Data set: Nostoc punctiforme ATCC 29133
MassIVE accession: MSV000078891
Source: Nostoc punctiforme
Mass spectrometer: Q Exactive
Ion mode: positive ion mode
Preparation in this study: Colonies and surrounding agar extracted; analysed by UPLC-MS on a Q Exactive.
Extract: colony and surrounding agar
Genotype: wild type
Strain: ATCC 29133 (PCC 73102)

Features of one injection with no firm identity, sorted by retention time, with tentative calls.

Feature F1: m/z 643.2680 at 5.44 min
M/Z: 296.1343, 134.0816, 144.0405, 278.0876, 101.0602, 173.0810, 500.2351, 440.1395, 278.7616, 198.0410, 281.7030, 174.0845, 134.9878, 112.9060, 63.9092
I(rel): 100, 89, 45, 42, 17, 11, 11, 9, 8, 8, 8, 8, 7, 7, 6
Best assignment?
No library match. No confident formula. Low-mass fragments fit 134.0816 C5H12NO3+, 101.0602 C5H9O2+.

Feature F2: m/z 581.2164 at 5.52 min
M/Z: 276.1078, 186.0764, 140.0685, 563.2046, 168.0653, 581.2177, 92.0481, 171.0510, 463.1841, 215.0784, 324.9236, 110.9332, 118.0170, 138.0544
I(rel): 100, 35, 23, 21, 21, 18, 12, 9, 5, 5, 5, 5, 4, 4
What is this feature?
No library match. No confident formula.

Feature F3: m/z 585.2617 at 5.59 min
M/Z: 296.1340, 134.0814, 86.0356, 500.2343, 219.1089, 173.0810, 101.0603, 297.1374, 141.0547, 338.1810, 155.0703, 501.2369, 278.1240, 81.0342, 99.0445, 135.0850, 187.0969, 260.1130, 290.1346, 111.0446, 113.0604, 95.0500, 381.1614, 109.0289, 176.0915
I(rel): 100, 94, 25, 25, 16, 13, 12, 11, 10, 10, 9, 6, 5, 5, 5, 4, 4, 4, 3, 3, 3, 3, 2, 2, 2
assignment: -, C5H12NO3+, -, -, C7H15N4O4+, C8H13O4+, C5H9O2+, -, C7H9O3+, -, C8H11O3+, -, C11H20NO7+, C5H5O+, C5H7O2+, -, -, -, -, -, -, -, -, -, -
What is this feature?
Tentative composition C22H41N4O14+. Another ion of the same compound would help confirm this. Confidence 0.82.
